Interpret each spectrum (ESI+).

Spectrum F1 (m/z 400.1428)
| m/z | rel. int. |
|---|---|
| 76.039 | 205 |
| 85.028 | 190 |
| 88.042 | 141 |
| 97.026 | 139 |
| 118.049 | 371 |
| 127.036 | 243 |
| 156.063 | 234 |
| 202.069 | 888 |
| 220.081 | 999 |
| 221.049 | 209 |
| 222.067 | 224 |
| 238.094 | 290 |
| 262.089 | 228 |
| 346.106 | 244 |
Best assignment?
Mass differences fit C6H10O5 to 238.094, C6H12O6 to 220.081, C12H20O10 to 76.039. By mass alone: 118.049 C4H8NO3+, 76.039 C2H6NO2+. Eluted at 6.7 min.

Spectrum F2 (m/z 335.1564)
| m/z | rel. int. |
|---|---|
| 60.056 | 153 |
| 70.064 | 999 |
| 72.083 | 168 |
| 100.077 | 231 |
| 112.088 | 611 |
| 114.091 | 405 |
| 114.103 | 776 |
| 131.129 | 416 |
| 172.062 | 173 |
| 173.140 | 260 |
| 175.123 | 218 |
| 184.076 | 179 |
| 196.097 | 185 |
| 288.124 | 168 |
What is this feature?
By mass alone: 131.129 C5H15N4+, 70.064 C4H8N+. Commonly read as 70.064 (proline immonium), though other structures fit. Candidate ion formulas, none certain: C17H23N2O5+ 0.10. Eluted at 6.8 min.

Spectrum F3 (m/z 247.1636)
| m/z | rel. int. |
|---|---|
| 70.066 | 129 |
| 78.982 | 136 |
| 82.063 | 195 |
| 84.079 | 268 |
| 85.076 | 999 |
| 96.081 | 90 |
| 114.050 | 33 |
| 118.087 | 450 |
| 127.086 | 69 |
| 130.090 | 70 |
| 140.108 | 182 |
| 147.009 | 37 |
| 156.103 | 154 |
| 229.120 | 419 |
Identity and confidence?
Mass differences fit C3H9NO2 to 156.103. By mass alone: 156.103 C8H14NO2+, 118.087 C5H12NO2+, 85.076 C4H9N2+, 84.079 C5H10N+, 70.066 C4H8N+. Commonly read as 84.079 (lysine or pipecolate immonium), though other structures fit. Eluted at 7.7 min.

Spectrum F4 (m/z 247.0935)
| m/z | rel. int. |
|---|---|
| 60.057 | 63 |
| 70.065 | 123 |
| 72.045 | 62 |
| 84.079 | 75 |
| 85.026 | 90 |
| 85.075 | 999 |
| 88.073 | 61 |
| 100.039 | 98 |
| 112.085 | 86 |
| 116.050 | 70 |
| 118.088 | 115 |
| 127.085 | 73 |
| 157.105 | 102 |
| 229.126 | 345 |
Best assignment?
By mass alone: 100.039 C4H6NO2+, 85.075 C4H9N2+, 84.079 C5H10N+, 72.045 C3H6NO+, 70.065 C4H8N+. Eluted at 6.8 min.

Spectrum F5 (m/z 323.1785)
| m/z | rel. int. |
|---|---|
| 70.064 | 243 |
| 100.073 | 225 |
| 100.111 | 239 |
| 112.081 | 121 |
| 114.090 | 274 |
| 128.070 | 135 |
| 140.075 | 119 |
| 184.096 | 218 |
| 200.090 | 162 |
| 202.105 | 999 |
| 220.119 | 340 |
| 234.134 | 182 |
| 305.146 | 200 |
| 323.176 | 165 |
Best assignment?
By mass alone: 100.111 C6H14N+, 70.064 C4H8N+. Commonly read as 70.064 (proline immonium), though other structures fit. Eluted at 7.1 min.

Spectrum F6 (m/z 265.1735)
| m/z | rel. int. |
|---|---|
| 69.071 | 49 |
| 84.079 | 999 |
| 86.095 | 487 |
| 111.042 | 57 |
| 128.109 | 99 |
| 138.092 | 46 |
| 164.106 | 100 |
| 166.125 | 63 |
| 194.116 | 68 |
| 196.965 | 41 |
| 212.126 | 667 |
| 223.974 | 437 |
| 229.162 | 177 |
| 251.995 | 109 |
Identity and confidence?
By mass alone: 86.095 C5H12N+, 84.079 C5H10N+. Commonly read as 86.095 (leucine or isoleucine immonium), 84.079 (lysine or pipecolate immonium), though other structures fit. Candidate ion formulas, none certain: C11H25N2O5+ 0.12. Eluted at 7.7 min.

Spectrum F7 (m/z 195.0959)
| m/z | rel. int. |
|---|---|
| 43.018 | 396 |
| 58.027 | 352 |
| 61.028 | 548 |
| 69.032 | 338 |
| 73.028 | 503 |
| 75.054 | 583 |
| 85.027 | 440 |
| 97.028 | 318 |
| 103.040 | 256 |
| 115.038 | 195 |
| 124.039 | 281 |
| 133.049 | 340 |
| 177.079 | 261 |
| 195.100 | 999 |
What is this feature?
By mass alone: 75.054 C2H7N2O+, 73.028 C3H5O2+, 61.028 C2H5O2+, 58.027 C2H4NO+, 43.018 C2H3O+. Candidate ion formulas, none certain: C6H15N2O5+ 0.31. Eluted at 7.8 min.

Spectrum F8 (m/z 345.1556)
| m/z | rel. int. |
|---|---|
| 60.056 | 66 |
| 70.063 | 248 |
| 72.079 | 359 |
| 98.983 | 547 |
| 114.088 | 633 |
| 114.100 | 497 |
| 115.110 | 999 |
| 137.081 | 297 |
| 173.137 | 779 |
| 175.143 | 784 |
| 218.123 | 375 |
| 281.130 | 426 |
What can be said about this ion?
By mass alone: 72.079 C4H10N+, 70.063 C4H8N+. Commonly read as 70.063 (proline immonium), though other structures fit. Eluted at 7.3 min.

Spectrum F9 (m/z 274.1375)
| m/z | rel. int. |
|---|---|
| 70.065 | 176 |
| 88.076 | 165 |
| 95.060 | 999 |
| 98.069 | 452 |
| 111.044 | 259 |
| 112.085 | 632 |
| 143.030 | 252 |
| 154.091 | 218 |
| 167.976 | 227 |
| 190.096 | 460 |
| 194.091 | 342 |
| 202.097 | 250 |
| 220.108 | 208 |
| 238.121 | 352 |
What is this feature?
Mass differences fit 3 H2O to 220.108, C6H10O5 to 112.085. Ion C11H20N3O5+, likely [M+H]+ of C11H19N3O5; structure open. This scan alone may not settle the call. (p = 0.93). Eluted at 6.9 min.
Possible structures for C11H19N3O5 [M+H]+ (probability): O=CC(NCCc1c[nH]cn1)C(O)C(O)C(O)CO (in silico), p=0.07 | O=C(CNCCc1cnc[nH]1)C(O)C(O)C(O)CO (in silico), p=0.05 | none of these, p=0.88

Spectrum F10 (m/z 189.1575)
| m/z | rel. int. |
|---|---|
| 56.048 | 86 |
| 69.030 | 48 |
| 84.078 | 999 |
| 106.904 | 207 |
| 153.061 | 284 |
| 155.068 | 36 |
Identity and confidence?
By mass alone: 84.078 C5H10N+, 56.048 C3H6N+. Commonly read as 84.078 (lysine or pipecolate immonium), though other structures fit. Candidate ion formulas, none certain: C9H21N2O2+ 0.13. Eluted at 7.0 min.

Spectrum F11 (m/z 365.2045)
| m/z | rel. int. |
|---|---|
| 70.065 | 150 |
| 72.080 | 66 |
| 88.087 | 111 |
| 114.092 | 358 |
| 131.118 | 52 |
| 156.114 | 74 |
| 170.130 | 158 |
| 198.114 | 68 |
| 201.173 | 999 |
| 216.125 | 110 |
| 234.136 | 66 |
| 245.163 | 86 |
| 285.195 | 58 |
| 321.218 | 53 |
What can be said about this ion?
By mass alone: 88.087 C3H10N3+, 72.080 C4H10N+, 70.065 C4H8N+. Candidate ion formulas, none certain: C19H29N2O5+ 0.13. Eluted at 6.8 min.

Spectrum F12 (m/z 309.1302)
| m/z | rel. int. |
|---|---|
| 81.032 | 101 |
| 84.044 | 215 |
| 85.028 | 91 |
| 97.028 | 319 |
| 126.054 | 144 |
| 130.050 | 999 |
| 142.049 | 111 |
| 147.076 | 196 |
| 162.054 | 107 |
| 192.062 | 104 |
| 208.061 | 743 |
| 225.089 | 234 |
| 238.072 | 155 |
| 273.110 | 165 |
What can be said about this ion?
Mass differences fit 2 H2O to 273.110. Main product ions: 238.072 C11H12NO5+, 208.061 C10H10NO4+, 147.076 C5H11N2O3+, 130.050 C5H8NO3+, 97.028 C5H5O2+, 84.044 C4H6NO+. Tentatively NC(=O)CCC(NCC(=O)C(O)C(O)C(O)CO)C(=O)O or a related isomer (C11H20N2O8, [M+H]+). Likely class: Carboxylic acids and derivatives. (p = 0.52). Eluted at 6.8 min.
Possible structures for C11H20N2O8 [M+H]+ (probability): NC(=O)CCC(NCC(=O)C(O)C(O)C(O)CO)C(=O)O, p=0.35 | NC(=O)CCC(NC(C=O)C(O)C(O)C(O)CO)C(=O)O (in silico), p=0.03 | none of these, p=0.62

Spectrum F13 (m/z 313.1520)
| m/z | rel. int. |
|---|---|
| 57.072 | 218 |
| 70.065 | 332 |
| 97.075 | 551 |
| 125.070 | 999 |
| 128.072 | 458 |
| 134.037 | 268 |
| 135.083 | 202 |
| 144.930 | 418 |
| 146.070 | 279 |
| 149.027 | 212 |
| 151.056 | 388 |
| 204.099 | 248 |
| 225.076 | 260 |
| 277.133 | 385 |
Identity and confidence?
Mass differences fit 2 H2O to 277.133. By mass alone: 70.065 C4H8N+. Commonly read as 70.065 (proline immonium), though other structures fit. Eluted at 6.8 min.

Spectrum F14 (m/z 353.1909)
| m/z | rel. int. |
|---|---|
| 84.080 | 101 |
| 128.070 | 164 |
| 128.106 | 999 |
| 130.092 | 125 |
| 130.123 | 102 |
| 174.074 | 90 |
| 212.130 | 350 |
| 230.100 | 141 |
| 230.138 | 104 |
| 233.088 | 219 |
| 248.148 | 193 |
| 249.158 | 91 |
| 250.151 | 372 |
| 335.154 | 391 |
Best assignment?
By mass alone: 84.080 C5H10N+. Eluted at 7.4 min.

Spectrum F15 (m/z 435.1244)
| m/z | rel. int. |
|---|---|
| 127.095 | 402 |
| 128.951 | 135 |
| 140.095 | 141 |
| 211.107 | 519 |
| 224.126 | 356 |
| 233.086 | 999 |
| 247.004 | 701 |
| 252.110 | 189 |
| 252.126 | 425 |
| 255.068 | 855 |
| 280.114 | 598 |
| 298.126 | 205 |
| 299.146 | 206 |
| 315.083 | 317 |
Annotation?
Candidate ion formulas, none certain: C15H24N4O9P+ 0.14. Eluted at 7.2 min.

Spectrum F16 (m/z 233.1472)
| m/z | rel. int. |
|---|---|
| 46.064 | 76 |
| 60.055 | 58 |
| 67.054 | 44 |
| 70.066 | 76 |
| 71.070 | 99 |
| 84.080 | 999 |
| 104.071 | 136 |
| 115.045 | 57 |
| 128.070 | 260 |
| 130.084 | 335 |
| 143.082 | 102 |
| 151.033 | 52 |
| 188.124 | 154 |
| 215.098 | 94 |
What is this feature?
Main product ions: 143.082 C6H11N2O2+, 130.084 C6H12NO2+, 128.070 C6H10NO2+, 104.071 C4H10NO2+, 84.080 C5H10N+, 46.064 C2H8N+. Ion C10H21N2O4+, likely [M+H]+ of C10H20N2O4; structure open. (p = 0.81). Eluted at 7.6 min.

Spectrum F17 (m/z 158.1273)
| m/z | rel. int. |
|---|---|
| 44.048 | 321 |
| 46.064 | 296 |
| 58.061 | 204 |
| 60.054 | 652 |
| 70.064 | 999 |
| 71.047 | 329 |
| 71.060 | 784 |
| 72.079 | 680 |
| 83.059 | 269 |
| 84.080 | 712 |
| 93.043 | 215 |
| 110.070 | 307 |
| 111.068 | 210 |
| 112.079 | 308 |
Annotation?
Tentative composition C7H16N3O+. Possibly formed in the source. (p = 0.71). Eluted at 7.8 min.

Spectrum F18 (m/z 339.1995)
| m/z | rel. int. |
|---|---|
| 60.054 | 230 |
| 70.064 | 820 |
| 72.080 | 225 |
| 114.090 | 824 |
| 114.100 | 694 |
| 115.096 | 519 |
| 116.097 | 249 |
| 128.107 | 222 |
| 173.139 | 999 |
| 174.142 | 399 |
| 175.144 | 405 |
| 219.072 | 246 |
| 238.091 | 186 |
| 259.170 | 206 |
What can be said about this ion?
By mass alone: 114.100 C5H12N3+, 72.080 C4H10N+, 70.064 C4H8N+. Commonly read as 70.064 (proline immonium), though other structures fit. Candidate ion formulas, none certain: C16H27N4O4+ 0.26. Eluted at 7.4 min.

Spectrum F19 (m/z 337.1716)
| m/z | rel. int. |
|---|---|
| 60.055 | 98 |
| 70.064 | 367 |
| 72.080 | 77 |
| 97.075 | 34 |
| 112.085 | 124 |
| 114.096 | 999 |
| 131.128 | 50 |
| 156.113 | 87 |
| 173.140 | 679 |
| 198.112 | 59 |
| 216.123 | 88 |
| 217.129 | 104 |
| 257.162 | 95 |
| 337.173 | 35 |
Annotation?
Assigned ions: 217.129 C8H17N4O3+, 173.140 C7H17N4O+, 112.085 C5H10N3+, 70.064 C4H8N+. Tentative composition C12H25N4O7+. (p = 0.64). Eluted at 7.3 min.

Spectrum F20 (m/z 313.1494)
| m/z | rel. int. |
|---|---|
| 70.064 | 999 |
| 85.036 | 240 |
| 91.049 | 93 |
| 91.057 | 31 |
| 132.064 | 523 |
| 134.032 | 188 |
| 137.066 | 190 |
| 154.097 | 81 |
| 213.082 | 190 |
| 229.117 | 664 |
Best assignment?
By mass alone: 132.064 C5H10NO3+, 70.064 C4H8N+. Commonly read as 70.064 (proline immonium), though other structures fit. Eluted at 7.1 min.

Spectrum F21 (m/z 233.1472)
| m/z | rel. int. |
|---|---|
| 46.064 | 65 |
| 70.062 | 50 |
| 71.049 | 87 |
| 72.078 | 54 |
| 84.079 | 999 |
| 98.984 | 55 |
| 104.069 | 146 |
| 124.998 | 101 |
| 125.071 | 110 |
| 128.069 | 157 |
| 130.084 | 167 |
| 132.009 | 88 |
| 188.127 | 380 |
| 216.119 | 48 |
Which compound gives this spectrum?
Mass differences fit CH3NO to 188.127. Main product ions: 188.127 C9H18NO3+, 130.084 C6H12NO2+, 84.079 C5H10N+. Ion C10H21N2O4+, likely [M+H]+ of C10H20N2O4; structure open. Likely class: Carboxylic acids and derivatives. (p = 0.81). Eluted at 7.6 min.

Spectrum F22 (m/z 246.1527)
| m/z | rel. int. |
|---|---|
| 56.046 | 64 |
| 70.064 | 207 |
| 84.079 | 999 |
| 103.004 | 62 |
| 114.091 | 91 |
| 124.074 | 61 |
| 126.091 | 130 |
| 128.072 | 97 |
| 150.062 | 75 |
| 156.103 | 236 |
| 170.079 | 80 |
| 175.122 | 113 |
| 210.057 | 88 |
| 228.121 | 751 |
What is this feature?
By mass alone: 84.079 C5H10N+, 70.064 C4H8N+. Commonly read as 84.079 (lysine or pipecolate immonium), 70.064 (proline immonium), though other structures fit. Eluted at 6.6 min.

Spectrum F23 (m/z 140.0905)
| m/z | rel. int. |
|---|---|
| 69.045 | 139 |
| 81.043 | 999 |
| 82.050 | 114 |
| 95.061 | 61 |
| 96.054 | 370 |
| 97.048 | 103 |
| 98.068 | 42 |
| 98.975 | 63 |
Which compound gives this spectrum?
Unknown. Eluted at 7.0 min.

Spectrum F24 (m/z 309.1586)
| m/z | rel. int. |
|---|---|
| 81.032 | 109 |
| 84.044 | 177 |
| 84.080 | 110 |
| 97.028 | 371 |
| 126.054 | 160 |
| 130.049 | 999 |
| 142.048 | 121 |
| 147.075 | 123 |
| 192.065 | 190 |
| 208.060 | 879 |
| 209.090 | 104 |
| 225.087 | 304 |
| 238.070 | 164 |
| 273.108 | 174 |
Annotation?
By mass alone: 84.080 C5H10N+. Eluted at 7.1 min.

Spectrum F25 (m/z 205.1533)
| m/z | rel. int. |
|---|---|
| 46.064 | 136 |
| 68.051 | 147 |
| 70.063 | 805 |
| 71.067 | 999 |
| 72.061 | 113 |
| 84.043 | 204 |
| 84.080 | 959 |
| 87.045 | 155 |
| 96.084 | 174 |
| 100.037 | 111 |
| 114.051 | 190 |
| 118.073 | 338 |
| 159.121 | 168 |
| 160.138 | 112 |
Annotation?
Tentative composition C8H19N4O2+. What was isolated is the M+2 isotope of that ion. (p = 0.51). Eluted at 7.8 min.

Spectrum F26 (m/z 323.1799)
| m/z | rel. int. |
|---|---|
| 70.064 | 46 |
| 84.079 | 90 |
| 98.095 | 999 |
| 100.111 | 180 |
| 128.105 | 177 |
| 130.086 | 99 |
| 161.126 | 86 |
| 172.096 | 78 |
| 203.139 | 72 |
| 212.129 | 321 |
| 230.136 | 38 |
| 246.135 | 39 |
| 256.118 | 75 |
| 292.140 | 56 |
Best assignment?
By mass alone: 100.111 C6H14N+, 98.095 C6H12N+, 84.079 C5H10N+. Candidate ion formulas, none certain: C13H27N2O7+ 0.24. Eluted at 7.4 min.

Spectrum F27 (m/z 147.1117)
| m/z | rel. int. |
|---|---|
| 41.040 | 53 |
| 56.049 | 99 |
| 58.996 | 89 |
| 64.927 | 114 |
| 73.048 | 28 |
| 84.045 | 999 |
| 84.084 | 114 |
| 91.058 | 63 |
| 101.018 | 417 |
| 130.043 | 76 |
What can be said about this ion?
By mass alone: 56.049 C3H6N+. Eluted at 7.2 min.

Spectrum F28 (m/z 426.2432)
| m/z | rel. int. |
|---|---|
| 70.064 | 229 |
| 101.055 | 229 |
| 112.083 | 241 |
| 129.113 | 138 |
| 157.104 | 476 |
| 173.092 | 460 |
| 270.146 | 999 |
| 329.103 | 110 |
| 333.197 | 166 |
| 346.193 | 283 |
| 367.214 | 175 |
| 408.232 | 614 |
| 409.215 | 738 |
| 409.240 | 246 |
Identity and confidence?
Mass differences fit NH3 to 409.215, H2O to 408.232. By mass alone: 70.064 C4H8N+. Commonly read as 70.064 (proline immonium), though other structures fit. Candidate ion formulas, none certain: C21H36N3O4S+ 0.10. Eluted at 7.1 min.

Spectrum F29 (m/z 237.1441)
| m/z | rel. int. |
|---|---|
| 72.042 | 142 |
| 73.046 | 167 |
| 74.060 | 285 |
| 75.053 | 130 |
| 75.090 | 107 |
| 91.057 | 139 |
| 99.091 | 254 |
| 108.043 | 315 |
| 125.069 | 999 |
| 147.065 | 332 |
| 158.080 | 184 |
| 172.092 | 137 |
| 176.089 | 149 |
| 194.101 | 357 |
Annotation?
By mass alone: 99.091 C5H11N2+, 75.090 C3H11N2+, 75.053 C2H7N2O+, 74.060 C3H8NO+, 72.042 C3H6NO+. Eluted at 7.8 min.

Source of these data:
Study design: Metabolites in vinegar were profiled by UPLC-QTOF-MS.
Preparation in this study: UPLC-QTOF-MS of vinegar, positive mode.
This injection: run type: pooled QC; method: positive mode UPLC-QTOF
Project: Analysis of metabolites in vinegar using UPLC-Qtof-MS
Tags: vinegar
